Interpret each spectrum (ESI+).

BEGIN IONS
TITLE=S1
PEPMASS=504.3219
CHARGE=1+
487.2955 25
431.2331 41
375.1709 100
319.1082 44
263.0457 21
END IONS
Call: Tentatively CC(C)(C)c1cc2c(c(C(C)(C)C)c1)OP(=O)(O)Oc1c(cc(C(C)(C)C)cc1C(C)(C)C)C2 (C29H43O4P, [M+NH4]+). It comes off at 6.4 min.
Peak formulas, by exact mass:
263.0457 C13H12O4P+
319.1082 C17H20O4P+
375.1709 C21H28O4P+
431.2331 C25H36O4P+ (loss of C4H11N)
487.2955 C29H44O4P+ (loss of NH3)
Ranked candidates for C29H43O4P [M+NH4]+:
CC(C)(C)c1cc2c(c(C(C)(C)C)c1)OP(=O)(O)Oc1c(cc(C(C)(C)C)cc1C(C)(C)C)C2: 0.63
something else: 0.37

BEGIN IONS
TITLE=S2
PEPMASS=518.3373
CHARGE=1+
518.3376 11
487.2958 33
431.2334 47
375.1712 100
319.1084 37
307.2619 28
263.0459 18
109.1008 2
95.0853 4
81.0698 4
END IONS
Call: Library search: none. Candidate ion formulas, none certain: C30H49NO4P+ (98% of fragment height). Losses from the precursor: CH5N to 487.2958. It comes off at 6.4 min.

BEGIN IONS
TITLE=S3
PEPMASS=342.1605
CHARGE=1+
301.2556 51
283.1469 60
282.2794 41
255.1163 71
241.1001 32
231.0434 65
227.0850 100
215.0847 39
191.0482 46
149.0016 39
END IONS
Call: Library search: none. No confident formula. It comes off at 6.4 min.

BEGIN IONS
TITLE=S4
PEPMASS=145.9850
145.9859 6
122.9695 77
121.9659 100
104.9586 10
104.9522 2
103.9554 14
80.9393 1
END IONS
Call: Reads as inorganic or metal-containing ion. It comes off at 6.4 min.

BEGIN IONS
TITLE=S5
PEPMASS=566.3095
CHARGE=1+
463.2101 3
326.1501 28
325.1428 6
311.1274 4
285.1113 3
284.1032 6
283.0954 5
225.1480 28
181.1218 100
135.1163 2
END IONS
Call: Tentative composition C34H40N5O3+. This ion alone may not settle the call. It comes off at 6.4 min.
Peak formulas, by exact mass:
181.1218 C11H17O2+
225.1480 C13H21O3+
284.1032 C15H14N3O3+
311.1274 C20H15N4+
325.1428 C21H17N4+
326.1501 C18H20N3O3+

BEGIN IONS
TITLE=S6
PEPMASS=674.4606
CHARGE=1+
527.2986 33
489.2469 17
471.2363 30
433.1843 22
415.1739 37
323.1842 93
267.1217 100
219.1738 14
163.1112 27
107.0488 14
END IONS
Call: Likely CC(C)(C)c1cc(CCC(=O)OCC(CO)(CO)COC(=O)CCc2cc(C(C)(C)C)c(O)c(C(C)(C)C)c2)cc(C(C)(C)C)c1O (C39H60O8, [M+NH4]+). Likely class: Benzene and substituted derivatives. It comes off at 6.5 min.
Peak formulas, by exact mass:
107.0488 C7H7O+ hydroxybenzyl
163.1112 C11H15O+
219.1738 C15H23O+ from *Cc1cc(C(C)(C)C)c(O)c(C(C)(C)C)c1
267.1217 C14H19O5+
323.1842 C18H27O5+
433.1843 C23H29O8+
489.2469 C27H37O8+
Ranked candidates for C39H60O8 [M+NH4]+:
CC(C)(C)c1cc(CCC(=O)OCC(CO)(CO)COC(=O)CCc2cc(C(C)(C)C)c(O)c(C(C)(C)C)c2)cc(C(C)(C)C)c1O: 0.77
something else: 0.23

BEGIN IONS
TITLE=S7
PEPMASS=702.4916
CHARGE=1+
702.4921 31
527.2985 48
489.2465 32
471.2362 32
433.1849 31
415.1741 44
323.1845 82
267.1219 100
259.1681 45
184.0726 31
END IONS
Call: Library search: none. No confident formula. It comes off at 6.5 min.

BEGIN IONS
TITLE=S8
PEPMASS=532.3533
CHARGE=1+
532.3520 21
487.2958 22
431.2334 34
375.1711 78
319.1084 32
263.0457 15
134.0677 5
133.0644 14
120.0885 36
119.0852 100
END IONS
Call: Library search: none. No confident formula. Losses from the precursor: C2H7N to 487.2958. Low-mass fragments fit 119.0852 C9H11+. It comes off at 6.5 min.

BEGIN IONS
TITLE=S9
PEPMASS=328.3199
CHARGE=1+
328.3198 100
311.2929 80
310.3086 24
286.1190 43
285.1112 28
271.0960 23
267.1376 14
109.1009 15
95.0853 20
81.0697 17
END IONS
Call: Tentatively NAE 18:0, CCCCCCCCCCCCCCCCCC(=O)NCCO or a related isomer (C20H41NO2, [M+H]+). It comes off at 6.5 min.
Peak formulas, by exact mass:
81.0697 C6H9+
95.0853 C7H11+
109.1009 C8H13+
310.3086 C20H40NO+ (loss of H2O)
311.2929 C20H39O2+ (loss of NH3)
328.3198 C20H42NO2+ precursor
Ranked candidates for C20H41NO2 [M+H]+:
NAE 18:0, CCCCCCCCCCCCCCCCCC(=O)NCCO: 0.58
something else: 0.42

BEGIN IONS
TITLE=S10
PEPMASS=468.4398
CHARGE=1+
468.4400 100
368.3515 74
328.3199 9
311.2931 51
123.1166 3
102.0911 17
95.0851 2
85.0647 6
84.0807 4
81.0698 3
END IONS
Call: [M+H]+ of C29H57NO3; probably CCCCCCCCCCCCCCCCCC(=O)OCCN1C(C)(C)CC(O)CC1(C)C or a near isomer. Likely class: Fatty Acyls. It comes off at 6.6 min.
Peak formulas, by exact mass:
81.0698 C6H9+
84.0807 C5H10N+
85.0647 C5H9O+
102.0911 C5H12NO+
123.1166 C9H15+
311.2931 C20H39O2+
328.3199 C20H42NO2+
368.3515 C23H46NO2+
468.4400 C29H58NO3+ precursor
Ranked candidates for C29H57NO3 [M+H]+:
CCCCCCCCCCCCCCCCCC(=O)OCCN1C(C)(C)CC(O)CC1(C)C: 0.71
something else: 0.29

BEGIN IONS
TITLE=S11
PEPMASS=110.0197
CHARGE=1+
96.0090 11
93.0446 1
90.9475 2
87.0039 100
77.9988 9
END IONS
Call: Reads as magnesium adduct ion (MgC2H4N3O+). It comes off at 6.6 min.

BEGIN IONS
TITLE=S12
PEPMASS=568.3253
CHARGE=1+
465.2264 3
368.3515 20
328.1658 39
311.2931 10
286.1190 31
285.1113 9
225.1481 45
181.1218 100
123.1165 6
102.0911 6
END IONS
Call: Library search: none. Candidate ion formulas, none certain: C33H46NO7+ (93% of fragment height). If C33H46NO7+: fragments: 311.2931 C20H39O2+, 285.1113 C17H17O4+, 225.1481 C13H21O3+, 181.1218 C11H17O2+, 123.1165 C9H15+, 102.0911 C5H12NO+. It comes off at 6.6 min.

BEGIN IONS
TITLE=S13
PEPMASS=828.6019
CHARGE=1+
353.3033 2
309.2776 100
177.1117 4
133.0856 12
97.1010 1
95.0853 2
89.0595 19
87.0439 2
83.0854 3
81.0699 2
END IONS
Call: Tentatively CCCCCCCCC=CCCCCCCCC(=O)OCCOCCOCCOCCOCCOCCOCCOCCOCCOCCOCCOCCO or a related isomer (C42H82O14, [M+NH4]+). It comes off at 6.7 min.
Peak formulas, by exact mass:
89.0595 C4H9O2+
133.0856 C6H13O3+
309.2776 C20H37O2+
Ranked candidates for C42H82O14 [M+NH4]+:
CCCCCCCCC=CCCCCCCCC(=O)OCCOCCOCCOCCOCCOCCOCCOCCOCCOCCOCCOCCO: 0.68
something else: 0.32

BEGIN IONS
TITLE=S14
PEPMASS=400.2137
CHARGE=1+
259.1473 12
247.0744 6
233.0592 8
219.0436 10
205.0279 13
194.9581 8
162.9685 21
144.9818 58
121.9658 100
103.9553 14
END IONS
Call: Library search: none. Candidate ion formulas, none certain: C20H34NO5S+ (61% of fragment height). It comes off at 6.7 min.

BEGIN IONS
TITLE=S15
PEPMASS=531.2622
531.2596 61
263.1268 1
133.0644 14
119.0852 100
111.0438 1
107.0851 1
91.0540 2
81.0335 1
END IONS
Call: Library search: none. Candidate ion formulas, none certain: C22H43O14+ (100% of fragment height); C35H35N2O3+ (94% of fragment height). Top candidate: [M+H]+ of C22H42O14. If C22H43O14+: assigned ions: 133.0644 C9H9O+, 119.0852 C9H11+. It comes off at 6.7 min.

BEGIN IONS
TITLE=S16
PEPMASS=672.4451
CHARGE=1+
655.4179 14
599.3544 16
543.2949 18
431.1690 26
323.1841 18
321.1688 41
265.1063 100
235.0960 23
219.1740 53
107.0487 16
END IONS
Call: C39H62NO8+; most likely C39H58O8 as [M+NH4]+. No structure assigned. Likely class: Benzene and substituted derivatives. It comes off at 6.7 min.
Peak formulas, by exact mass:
107.0487 C7H7O+
219.1740 C15H23O+
235.0960 C13H15O4+
265.1063 C14H17O5+
321.1688 C18H25O5+
323.1841 C18H27O5+
431.1690 C23H27O8+
543.2949 C31H43O8+
599.3544 C35H51O8+ (loss of C4H11N)
655.4179 C39H59O8+ (loss of NH3)

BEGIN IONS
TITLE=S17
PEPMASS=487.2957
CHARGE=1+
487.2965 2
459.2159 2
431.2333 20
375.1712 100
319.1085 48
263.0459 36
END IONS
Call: Tentatively CC(C)(C)c1cc2c(c(C(C)(C)C)c1)OP(=O)(O)Oc1c(cc(C(C)(C)C)cc1C(C)(C)C)C2 (C29H43O4P, [M+H]+). Likely class: Organic phosphoric acids and derivatives. It comes off at 6.7 min.
Peak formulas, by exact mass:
263.0459 C13H12O4P+
319.1085 C17H20O4P+
375.1712 C21H28O4P+
431.2333 C25H36O4P+ (loss of C4H8)
487.2965 C29H44O4P+ precursor
Ranked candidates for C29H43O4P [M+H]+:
CC(C)(C)c1cc2c(c(C(C)(C)C)c1)OP(=O)(O)Oc1c(cc(C(C)(C)C)cc1C(C)(C)C)C2: 0.54
CC(C)(C)c1ccc2c(C(C)(C)C)c1Cc1c(C(C)(C)C)ccc(c1C(C)(C)C)OP(=O)(O)O2: 0.04
COP1(=O)Oc2c(cc(C(C)(C)C)cc2C(C)(C)C)-c2cc(C(C)(C)C)cc(C(C)(C)C)c2O1: 0.04
CC(C)(C)c1cc2c(c(C(C)(C)C)c1)Cc1c(cc(C(C)(C)C)cc1C(C)(C)C)OP(=O)(O)O2: 0.04
something else: 0.34

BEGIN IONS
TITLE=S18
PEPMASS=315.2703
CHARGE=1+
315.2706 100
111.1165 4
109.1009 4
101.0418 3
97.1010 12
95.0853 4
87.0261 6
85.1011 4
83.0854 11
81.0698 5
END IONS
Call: C19H39OS+; most likely C19H38OS as [M+H]+. No structure assigned. It comes off at 6.7 min.
Peak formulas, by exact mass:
81.0698 C6H9+
83.0854 C6H11+
85.1011 C6H13+
87.0261 C4H7S+
95.0853 C7H11+
97.1010 C7H13+
101.0418 C5H9S+
109.1009 C8H13+
111.1165 C8H15+
315.2706 C19H39OS+ precursor

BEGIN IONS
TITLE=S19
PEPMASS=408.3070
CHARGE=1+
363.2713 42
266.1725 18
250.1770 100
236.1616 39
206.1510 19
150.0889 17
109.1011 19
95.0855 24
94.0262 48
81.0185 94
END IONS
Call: C22H43NNaO4+; most likely C22H43NO4 as [M+Na]+. No structure assigned. This ion alone may not settle the call. It comes off at 6.7 min.
Peak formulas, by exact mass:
81.0185 CH5O4+
94.0262 C3H5NNaO+
95.0855 C7H11+
109.1011 C8H13+
150.0889 C7H13NNaO+
206.1510 C11H21NNaO+
236.1616 C12H23NNaO2+
250.1770 C13H25NNaO2+
266.1725 C13H25NNaO3+

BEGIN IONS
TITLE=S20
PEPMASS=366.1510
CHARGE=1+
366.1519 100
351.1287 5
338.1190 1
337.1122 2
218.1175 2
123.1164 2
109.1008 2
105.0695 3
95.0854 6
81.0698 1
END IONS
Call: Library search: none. Candidate ion formulas, none certain: C22H24NO2S+ (72% of fragment height). Losses from the precursor: C2H4 to 338.1190. Low-mass fragments fit 123.1164 C9H15+, 109.1008 C8H13+, 105.0695 C8H9+, 95.0854 C7H11+, 81.0698 C6H9+. It comes off at 6.8 min.

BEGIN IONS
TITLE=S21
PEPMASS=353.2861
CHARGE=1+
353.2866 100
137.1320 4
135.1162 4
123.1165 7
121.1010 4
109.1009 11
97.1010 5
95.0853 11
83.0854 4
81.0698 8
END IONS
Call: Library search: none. Candidate ion formulas, none certain: C22H41OS+ (92% of fragment height). Low-mass fragments fit 137.1320 C10H17+, 135.1162 C10H15+, 123.1165 C9H15+, 121.1010 C9H13+, 109.1009 C8H13+, 97.1010 C7H13+, 95.0853 C7H11+, 83.0854 C6H11+, 81.0698 C6H9+. It comes off at 6.8 min.

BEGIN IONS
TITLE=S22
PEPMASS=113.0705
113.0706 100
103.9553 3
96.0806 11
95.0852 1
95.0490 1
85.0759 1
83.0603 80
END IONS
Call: C5H9N2O+; most likely C5H8N2O as [M+H]+. No structure assigned. It comes off at 6.8 min.
Peak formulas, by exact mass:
83.0603 C4H7N2+ (loss of CH2O)
113.0706 C5H9N2O+ precursor
Ranked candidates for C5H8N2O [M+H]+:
(1-methylpyrazol-4-yl)methanol, Cn1cc(CO)cn1: 0.04
2H-pyrimidin-1-ylmethanol, OCN1C=CC=NC1: 0.04
(2-methylpyrazol-3-yl)methanol, Cn1nccc1CO: 0.04
(4-methylpyrazol-1-yl)methanol, Cc1cnn(CO)c1: 0.04
something else: 0.84

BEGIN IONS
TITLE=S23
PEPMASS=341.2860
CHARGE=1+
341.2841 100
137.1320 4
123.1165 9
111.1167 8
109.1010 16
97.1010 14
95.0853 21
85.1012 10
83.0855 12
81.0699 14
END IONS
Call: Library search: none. Candidate ion formulas, none certain: C21H41OS+ (97% of fragment height). Low-mass fragments fit 137.1320 C10H17+, 123.1165 C9H15+, 111.1167 C8H15+, 109.1010 C8H13+, 97.1010 C7H13+, 95.0853 C7H11+, 85.1012 C6H13+, 83.0855 C6H11+, 81.0699 C6H9+. It comes off at 6.8 min.

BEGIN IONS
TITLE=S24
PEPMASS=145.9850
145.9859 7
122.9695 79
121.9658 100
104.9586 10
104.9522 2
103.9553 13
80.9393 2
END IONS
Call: Reads as inorganic or metal-containing ion. It comes off at 6.9 min.

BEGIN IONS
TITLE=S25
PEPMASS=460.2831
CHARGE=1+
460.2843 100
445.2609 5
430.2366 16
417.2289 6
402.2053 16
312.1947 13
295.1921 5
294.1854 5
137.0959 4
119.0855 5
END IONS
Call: Tentative composition C30H38NO3+. A better scan would help confirm this. It comes off at 6.9 min.
Peak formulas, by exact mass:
119.0855 C9H11+
137.0959 C9H13O+
294.1854 C20H24NO+
295.1921 C20H25NO+•
312.1947 C20H26NO2+
402.2053 C26H28NO3+ (loss of C4H10)
417.2289 C27H31NO3+•
430.2366 C28H32NO3+ (loss of C2H6)
445.2609 C29H35NO3+•
460.2843 C30H38NO3+ precursor

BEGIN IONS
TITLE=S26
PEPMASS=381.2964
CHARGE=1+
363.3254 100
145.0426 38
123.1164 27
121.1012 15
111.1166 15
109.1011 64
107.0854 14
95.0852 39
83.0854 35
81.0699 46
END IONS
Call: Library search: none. No confident formula. Low-mass fragments fit 123.1164 C9H15+, 121.1012 C9H13+, 111.1166 C8H15+, 109.1011 C8H13+, 107.0854 C8H11+, 95.0852 C7H11+, 83.0854 C6H11+, 81.0699 C6H9+. It comes off at 6.9 min.

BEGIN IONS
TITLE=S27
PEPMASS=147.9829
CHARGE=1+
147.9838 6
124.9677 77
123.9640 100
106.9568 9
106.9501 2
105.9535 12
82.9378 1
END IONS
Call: Reads as inorganic or metal-containing ion. It comes off at 7.0 min.

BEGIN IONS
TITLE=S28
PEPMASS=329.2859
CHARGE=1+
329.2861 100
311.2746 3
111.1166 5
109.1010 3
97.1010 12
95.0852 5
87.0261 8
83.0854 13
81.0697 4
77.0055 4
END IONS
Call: C20H41OS+; most likely C20H40OS as [M+H]+. No structure assigned. It comes off at 7.0 min.
Peak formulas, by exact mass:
77.0055 C2H5OS+
81.0697 C6H9+
83.0854 C6H11+
87.0261 C4H7S+
95.0852 C7H11+
97.1010 C7H13+
109.1010 C8H13+
111.1166 C8H15+
311.2746 C20H39S+ (loss of H2O)
329.2861 C20H41OS+ precursor

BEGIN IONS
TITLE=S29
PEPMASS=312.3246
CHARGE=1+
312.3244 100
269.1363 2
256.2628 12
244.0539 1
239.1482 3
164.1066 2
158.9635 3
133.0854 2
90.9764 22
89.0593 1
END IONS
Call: Tentative composition C20H42NO+. A better scan would help confirm this. It comes off at 7.0 min.

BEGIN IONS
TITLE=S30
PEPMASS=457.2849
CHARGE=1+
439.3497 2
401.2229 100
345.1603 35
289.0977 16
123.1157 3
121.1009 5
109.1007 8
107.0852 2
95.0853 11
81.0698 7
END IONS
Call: Tentative composition C28H42O3P+. It comes off at 7.0 min.
Peak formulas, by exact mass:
81.0698 C6H9+
95.0853 C7H11+
109.1007 C8H13+
121.1009 C9H13+
289.0977 C16H18O3P+
345.1603 C20H26O3P+
401.2229 C24H34O3P+ (loss of C4H8)
Ranked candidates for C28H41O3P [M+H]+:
CC(C)(C)c1cc(C(C)(C)C)c2op(O)oc3c(C(C)(C)C)cc(C(C)(C)C)cc3c2c1: 0.27
something else: 0.73

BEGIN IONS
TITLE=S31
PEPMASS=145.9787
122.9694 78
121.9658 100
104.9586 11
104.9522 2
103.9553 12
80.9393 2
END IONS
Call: Reads as inorganic or metal-containing ion. It comes off at 7.1 min.

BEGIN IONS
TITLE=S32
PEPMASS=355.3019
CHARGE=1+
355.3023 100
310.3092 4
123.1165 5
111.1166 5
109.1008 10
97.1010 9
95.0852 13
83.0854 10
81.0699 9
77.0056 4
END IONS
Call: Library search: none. Candidate ion formulas, none certain: C22H43OS+ (84% of fragment height). Low-mass fragments fit 123.1165 C9H15+, 111.1166 C8H15+, 109.1008 C8H13+, 97.1010 C7H13+, 95.0852 C7H11+, 83.0854 C6H11+, 81.0699 C6H9+. It comes off at 7.1 min.

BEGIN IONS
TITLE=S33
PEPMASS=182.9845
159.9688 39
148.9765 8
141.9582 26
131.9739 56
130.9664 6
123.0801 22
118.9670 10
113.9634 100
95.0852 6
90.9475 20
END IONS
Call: Reads as inorganic or metal-containing ion. It comes off at 7.1 min.

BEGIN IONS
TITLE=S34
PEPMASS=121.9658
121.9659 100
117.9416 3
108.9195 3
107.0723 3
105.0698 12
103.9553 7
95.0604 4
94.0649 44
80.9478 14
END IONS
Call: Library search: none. No confident formula. Losses from the precursor: H2O to 103.9553. It comes off at 7.1 min.

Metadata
Organism: Homo sapiens
Acquired on: Q Exactive
Study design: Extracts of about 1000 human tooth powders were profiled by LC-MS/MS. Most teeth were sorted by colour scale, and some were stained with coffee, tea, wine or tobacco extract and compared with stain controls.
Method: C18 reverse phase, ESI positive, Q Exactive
Material: tooth powder
Extract: methanol-water (1:1)
Clinical group: no disease reported
Dataset: phase2 1000 teeth
Tags: Teeth, Stains
